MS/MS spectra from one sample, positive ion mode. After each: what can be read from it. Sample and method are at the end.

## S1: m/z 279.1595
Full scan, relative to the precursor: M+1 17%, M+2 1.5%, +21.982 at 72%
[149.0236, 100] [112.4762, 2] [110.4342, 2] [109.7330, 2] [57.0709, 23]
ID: Tentatively Dibutyl phthalate, CCCCOC(=O)c1ccccc1C(=O)OCCCC or a related isomer (C16H22O4, [M+H]+). Class: Benzene and substituted derivatives. Eluted at 0.7 min. Energy setting: 30.
Possible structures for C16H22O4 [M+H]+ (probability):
Dibutyl phthalate, CCCCOC(=O)c1ccccc1C(=O)OCCCC, p=41%
Diisobutyl phthalate, CC(C)COC(=O)c1ccccc1C(=O)OCC(C)C, p=9%
MEHP, CCCCC(CC)COC(=O)c1ccccc1C(=O)O, p=7%
Octyl hydrogen phthalate, CCCCCCCCOC(=O)c1ccccc1C(=O)O, p=5%
none of these, p=38%
Peak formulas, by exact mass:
149.0236 C8H5O3+
57.0709 C4H9+

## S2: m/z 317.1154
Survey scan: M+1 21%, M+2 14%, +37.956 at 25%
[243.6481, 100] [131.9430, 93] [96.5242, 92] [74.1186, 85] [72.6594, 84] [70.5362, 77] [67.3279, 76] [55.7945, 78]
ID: Ion formula C16H22KO4+; adduct and structure open. This ion alone may not settle the call. Some main peaks are unassigned, so the spectrum may be mixed. Eluted at 0.7 min. Energy setting: 30.

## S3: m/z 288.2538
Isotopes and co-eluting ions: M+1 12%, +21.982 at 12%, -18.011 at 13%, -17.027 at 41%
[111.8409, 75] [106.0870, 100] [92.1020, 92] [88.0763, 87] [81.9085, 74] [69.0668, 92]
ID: Tentatively Lauryl diethanolamide, CCCCCCCCCCCC(=O)N(CCO)CCO or a related isomer (C16H33NO3, [M+H]+). Some main peaks are unassigned, so the spectrum may be mixed. Eluted at 0.7 min. Energy setting: 30.

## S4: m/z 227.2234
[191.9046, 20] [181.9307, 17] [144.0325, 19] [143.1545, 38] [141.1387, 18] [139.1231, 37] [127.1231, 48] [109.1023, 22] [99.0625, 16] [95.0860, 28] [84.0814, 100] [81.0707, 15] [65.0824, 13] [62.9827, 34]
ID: Tentative composition C12H27N4+. The spectrum may be mixed. Eluted at 0.7 min. Energy setting: 30.
Possible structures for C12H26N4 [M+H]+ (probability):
1,4,8,11-tetrazabicyclo[6.6.2]hexadecane, C1CNCCN2CCCNCCN(C1)CC2, p=6%
1,5,9,13-tetrazacyclohexadec-13-ene, C1=NCCCNCCCNCCCNCC1, p=5%
1,5,8,12-tetrazabicyclo[10.2.2]hexadecane, C1CNCCNCCCN2CCN(C1)CC2, p=4%
CC1=NCCNCCCNCCNC(C)C1 (in silico), p=3%
none of these, p=82%
Peak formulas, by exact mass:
143.1545 C8H19N2+
141.1387 C8H17N2+
139.1231 C8H15N2+
127.1231 C7H15N2+
109.1023 C8H13+
95.0860 C7H11+
84.0814 C5H10N+
81.0707 C6H9+

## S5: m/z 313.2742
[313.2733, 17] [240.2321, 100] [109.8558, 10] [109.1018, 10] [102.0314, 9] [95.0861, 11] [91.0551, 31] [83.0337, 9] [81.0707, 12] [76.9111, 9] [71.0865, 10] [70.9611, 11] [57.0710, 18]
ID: Tentative composition C19H37O3+. Some main peaks are unassigned, so the spectrum may be mixed. The spectrum may be mixed. Eluted at 0.7 min. Energy setting: 30.

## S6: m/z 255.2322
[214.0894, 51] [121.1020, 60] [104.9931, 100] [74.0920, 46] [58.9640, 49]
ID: Tentative composition C16H31O2+. Some main peaks are unassigned, so the spectrum may be mixed. The spectrum may be mixed. Eluted at 0.7 min. Energy setting: 30.

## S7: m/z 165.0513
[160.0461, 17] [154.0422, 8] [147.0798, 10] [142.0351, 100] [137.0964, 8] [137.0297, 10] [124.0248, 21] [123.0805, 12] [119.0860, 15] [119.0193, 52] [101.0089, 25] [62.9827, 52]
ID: Reads as magnesium adduct ion (MgC6H9N2O2+). The spectrum may be mixed. Eluted at 0.7 min. Energy setting: 30.

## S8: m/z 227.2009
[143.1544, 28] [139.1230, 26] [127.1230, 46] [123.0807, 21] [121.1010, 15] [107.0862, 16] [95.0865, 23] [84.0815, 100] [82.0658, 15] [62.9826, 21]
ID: Low-mass fragments fit 95.0865 C7H11+. Formula: undetermined. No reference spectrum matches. The spectrum may be mixed. Eluted at 0.7 min. Energy setting: 30.

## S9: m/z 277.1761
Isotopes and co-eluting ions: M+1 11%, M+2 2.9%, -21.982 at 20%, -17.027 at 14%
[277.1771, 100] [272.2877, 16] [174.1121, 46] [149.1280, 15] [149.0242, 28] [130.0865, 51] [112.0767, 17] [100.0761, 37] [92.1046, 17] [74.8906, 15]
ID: Tentative composition C12H25N2O5+. Eluted at 0.8 min. Energy setting: 30.
Peak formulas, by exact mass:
277.1771 C12H25N2O5+ (precursor)
149.0242 C8H5O3+
130.0865 C6H12NO2+
112.0767 C6H10NO+
100.0761 C5H10NO+

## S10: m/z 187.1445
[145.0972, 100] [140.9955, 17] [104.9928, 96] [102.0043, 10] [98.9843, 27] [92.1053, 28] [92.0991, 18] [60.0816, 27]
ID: Ion formula C9H19N2O2+; adduct and structure open. This ion alone may not settle the call. Some main peaks are unassigned, so the spectrum may be mixed. The spectrum may be mixed. Eluted at 0.8 min. Energy setting: 30.

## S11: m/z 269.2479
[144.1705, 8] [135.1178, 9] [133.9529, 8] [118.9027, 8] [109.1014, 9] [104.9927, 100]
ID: Tentative composition C17H33O2+. Some main peaks are unassigned, so the spectrum may be mixed. The spectrum may be mixed. Eluted at 0.8 min. Energy setting: 30.

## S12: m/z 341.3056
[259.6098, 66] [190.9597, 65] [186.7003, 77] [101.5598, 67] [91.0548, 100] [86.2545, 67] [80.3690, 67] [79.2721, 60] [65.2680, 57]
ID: Tentative composition C21H41O3+. A better scan would help confirm this. Some main peaks are unassigned, so the spectrum may be mixed. The spectrum may be mixed. Eluted at 0.8 min. Energy setting: 30.

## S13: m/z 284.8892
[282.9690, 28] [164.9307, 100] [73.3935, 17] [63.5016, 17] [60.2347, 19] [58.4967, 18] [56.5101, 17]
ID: Reads as inorganic or metal-containing ion. A better scan would help confirm this. The spectrum may be mixed. Eluted at 0.8 min. Energy setting: 30.

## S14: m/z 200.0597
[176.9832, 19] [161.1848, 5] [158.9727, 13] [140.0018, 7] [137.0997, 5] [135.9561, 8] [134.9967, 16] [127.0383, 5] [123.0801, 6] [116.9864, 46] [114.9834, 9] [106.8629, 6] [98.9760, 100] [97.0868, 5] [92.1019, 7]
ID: Reads as calcium adduct ion (CaC7H14NO3+). The spectrum may be mixed. Eluted at 0.8 min. Energy setting: 30.

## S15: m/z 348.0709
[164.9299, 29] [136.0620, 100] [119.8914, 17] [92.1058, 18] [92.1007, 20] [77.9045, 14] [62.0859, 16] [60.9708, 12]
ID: Tentative composition C10H15N5O7P+. A better scan would help confirm this. Some main peaks are unassigned, so the spectrum may be mixed. The spectrum may be mixed. Eluted at 0.8 min. Energy setting: 30.

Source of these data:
Organism or sample type: Homo sapiens
MS platform: Thermo Q Exactive Orbitrap
Material: melanoma cells
Strain: A375
Extract: methanol
Method: positive ion mode, C18 reversed phase
Sample metadata: chromatography: Reversed phase; Phenomenex Kinetex C18 (30 x 2.1mm,1.7 um)
Title: Ranolazine induced metabolic rewiring improves melanoma responses to targeted therapy and immunotherapy - lipidomics
